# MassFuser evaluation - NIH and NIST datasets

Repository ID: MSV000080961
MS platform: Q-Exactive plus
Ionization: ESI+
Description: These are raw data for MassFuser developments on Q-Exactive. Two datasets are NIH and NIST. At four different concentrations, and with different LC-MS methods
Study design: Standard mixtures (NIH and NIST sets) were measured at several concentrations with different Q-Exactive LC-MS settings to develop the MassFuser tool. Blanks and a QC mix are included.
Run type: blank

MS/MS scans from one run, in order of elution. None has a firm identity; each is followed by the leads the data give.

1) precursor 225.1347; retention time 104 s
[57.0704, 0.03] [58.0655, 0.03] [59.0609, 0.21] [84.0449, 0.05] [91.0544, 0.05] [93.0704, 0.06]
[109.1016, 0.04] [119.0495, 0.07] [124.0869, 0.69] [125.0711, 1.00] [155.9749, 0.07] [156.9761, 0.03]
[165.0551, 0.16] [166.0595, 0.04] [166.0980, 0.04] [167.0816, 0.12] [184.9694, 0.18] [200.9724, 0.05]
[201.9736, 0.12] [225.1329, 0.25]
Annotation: Ranked ion formulas (unconfirmed): C10H17N4O2+ (68% of fragment height). Assuming C10H17N4O2+: peaks explained: 167.0816 C8H11N2O2+, 166.0980 C8H12N3O+, 125.0711 C6H9N2O+, 124.0869 C6H10N3+, 119.0495 C8H7O+, 93.0704 C7H9+, 91.0544 C7H7+, 84.0449 C4H6NO+, 59.0609 C2H7N2+.

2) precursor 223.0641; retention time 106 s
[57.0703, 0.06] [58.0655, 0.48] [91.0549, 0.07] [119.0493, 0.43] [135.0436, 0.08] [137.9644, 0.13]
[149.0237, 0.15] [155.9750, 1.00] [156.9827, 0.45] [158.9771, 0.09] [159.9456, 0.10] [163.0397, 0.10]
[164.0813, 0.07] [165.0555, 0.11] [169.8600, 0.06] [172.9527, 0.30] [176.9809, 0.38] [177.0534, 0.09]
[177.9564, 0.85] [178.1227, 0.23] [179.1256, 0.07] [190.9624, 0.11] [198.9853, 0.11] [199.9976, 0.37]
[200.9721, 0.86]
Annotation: Unknown.

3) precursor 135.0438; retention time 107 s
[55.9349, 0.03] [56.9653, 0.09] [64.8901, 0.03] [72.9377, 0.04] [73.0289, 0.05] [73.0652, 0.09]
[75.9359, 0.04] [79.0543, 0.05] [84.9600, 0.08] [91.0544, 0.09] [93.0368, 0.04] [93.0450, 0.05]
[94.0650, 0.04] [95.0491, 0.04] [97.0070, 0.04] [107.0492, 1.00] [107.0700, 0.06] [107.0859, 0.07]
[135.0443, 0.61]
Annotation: Ion formula probably C8H7O2+. This spectrum alone may not be enough to confirm it.
Assigned peaks: 79.0543: C6H7+ loss of C2O2 | 91.0544: C7H7+ loss of CO2 | 107.0492: C7H7O+ loss of CO | 135.0443: C8H7O2+ precursor
Ranked candidates: Mandelic acid, O=C(O)C(O)c1ccccc1 as [M+H-H2O]+, p=0.27 | Phenoxyacetic acid, O=C(O)COc1ccccc1 as [M+H-H2O]+, p=0.12 | 2-Coumaranone, O=C1Cc2ccccc2O1 as [M+H]+, p=0.04 | 4-hydroxyphenylacetic acid, O=C(O)Cc1ccc(O)cc1 as [M+H-H2O]+, p=0.03 | something else, p=0.54

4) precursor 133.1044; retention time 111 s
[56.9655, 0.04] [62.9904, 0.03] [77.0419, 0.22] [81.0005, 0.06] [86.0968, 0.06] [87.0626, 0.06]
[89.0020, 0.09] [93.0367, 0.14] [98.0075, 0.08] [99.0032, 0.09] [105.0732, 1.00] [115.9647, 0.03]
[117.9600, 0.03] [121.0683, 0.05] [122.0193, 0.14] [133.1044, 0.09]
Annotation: Likely formula C7H16S ([M+H]+, ion C7H17S+). Likely class: Thiols.
Assigned peaks: 77.0419: C3H9S+ loss of C4H8 | 105.0732: C5H13S+ loss of C2H4 | 133.1044: C7H17S+ precursor
Ranked candidates for C7H16S [M+H]+: Heptane-1-thiol, CCCCCCCS, p=0.26 | something else, p=0.74

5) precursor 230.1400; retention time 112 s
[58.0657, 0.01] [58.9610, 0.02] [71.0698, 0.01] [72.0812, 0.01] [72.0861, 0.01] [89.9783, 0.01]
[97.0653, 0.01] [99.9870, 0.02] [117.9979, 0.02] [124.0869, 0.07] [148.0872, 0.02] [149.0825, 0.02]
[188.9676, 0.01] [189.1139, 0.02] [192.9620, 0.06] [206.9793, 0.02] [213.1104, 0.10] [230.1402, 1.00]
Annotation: Ion formula probably C12H16N5+. This spectrum alone may not be enough to confirm it.

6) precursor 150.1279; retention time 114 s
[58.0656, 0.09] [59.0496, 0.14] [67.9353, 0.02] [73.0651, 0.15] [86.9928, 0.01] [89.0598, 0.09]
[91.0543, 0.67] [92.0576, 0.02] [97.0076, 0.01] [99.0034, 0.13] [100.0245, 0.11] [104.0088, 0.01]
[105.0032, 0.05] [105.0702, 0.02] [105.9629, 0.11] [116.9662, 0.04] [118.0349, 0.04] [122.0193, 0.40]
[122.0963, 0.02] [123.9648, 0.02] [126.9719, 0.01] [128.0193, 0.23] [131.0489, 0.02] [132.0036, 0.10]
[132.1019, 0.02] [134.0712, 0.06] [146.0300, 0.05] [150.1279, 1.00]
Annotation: The ion is C10H16N+.

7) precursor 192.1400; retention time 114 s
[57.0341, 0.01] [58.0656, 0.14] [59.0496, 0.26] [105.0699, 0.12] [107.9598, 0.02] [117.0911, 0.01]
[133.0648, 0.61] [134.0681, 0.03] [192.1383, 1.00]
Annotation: Likely formula C12H17NO ([M+H]+, ion C12H18NO+).
Assigned peaks: 58.0656: C3H8N+ | 59.0496: C3H7O+ | 105.0699: C8H9+ loss of C4H9NO | 133.0648: C9H9O+ loss of C3H9N | 192.1383: C12H18NO+ precursor

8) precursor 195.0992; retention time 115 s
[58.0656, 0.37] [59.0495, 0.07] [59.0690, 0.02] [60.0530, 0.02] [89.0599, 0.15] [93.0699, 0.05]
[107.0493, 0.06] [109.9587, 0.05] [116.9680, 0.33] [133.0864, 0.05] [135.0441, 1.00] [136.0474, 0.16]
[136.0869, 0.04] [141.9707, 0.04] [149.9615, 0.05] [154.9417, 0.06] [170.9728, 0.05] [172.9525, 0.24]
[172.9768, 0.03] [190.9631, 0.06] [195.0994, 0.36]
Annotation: Unassigned.

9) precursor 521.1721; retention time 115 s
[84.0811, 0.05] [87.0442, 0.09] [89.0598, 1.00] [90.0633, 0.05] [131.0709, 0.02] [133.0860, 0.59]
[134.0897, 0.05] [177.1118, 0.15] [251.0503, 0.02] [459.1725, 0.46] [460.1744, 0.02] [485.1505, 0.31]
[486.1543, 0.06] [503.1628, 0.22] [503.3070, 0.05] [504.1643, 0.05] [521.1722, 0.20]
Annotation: Mass differences fit H2O to 503.1628, 2 H2O to 485.1505.

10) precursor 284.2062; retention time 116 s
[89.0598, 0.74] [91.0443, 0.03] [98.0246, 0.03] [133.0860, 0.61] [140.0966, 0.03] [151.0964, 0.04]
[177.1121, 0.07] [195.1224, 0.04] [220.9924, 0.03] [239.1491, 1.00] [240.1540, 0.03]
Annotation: [M+NH4]+ of C12H26O6; best candidate, uncertain: 3,6,9,12,15-Pentaoxaheptadecan-1-ol, CCOCCOCCOCCOCCOCCO.
Assigned peaks: 89.0598: C4H9O2+ | 133.0860: C6H13O3+ | 151.0964: C6H15O4+ | 239.1491: C10H23O6+ loss of C2H7N
Ranked candidates for C12H26O6 [M+NH4]+: 3,6,9,12,15-Pentaoxaheptadecan-1-ol, CCOCCOCCOCCOCCOCCO, p=0.55 | something else, p=0.45

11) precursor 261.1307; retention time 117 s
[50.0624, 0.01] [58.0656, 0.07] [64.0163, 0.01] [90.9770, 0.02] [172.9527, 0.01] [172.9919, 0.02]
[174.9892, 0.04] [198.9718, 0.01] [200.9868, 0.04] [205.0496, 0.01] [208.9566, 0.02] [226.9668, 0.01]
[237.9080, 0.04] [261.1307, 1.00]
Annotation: The ion is C10H22NaO6+. Another ion of the same compound would help confirm this.

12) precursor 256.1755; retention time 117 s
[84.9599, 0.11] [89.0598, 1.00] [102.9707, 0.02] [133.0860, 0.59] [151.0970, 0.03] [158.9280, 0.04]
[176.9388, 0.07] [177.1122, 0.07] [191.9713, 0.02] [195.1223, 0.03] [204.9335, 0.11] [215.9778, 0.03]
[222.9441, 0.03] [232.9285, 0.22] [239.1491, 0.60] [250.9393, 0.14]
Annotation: Likely pentaethylene glycol, OCCOCCOCCOCCOCCO (C10H22O6, [M+NH4]+).
Assigned peaks: 89.0598: C4H9O2+ | 133.0860: C6H13O3+ | 177.1122: C8H17O4+ loss of C2H9NO2 | 239.1491: C10H23O6+ loss of NH3
Ranked candidates for C10H22O6 [M+NH4]+: pentaethylene glycol, OCCOCCOCCOCCOCCO, p=0.83 | something else, p=0.17

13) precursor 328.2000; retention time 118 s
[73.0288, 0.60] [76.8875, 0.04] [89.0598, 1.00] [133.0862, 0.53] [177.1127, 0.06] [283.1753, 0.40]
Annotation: Not annotated.

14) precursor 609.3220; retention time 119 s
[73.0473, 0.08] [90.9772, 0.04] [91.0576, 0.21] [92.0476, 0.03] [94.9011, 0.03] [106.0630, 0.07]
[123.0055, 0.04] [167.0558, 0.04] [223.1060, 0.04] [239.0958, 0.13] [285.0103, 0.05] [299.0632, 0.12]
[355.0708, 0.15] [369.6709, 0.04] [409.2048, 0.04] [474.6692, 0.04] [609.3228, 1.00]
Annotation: The ion is C26H46N6NaO9+. Another ion of the same compound would help confirm this.

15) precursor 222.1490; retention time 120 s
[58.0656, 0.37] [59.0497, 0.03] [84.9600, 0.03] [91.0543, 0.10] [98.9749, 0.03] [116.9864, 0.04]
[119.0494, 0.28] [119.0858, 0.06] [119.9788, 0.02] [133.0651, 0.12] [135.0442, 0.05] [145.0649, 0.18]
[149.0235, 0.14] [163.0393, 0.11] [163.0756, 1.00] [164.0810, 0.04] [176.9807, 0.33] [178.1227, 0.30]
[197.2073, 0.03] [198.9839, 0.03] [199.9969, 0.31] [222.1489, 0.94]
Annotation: Ion formula probably C13H20NO2+.
Assigned peaks: 58.0656: C3H8N+ | 91.0543: C7H7+ | 119.0494: C8H7O+ | 119.0858: C9H11+ | 133.0651: C9H9O+ loss of C4H11NO | 135.0442: C8H7O2+ loss of C5H13N | 145.0649: C10H9O+ loss of C3H11NO | 163.0756: C10H11O2+ loss of C3H9N | 178.1227: C11H16NO+ loss of C2H4O | 222.1489: C13H20NO2+ precursor
Ranked candidates for C13H20NO2 [M]+: trimethyl-[2-(4-methylbenzoyl)oxyethyl]azanium, Cc1ccc(C(=O)OCC[N+](C)(C)C)cc1, p=0.18 | something else, p=0.82
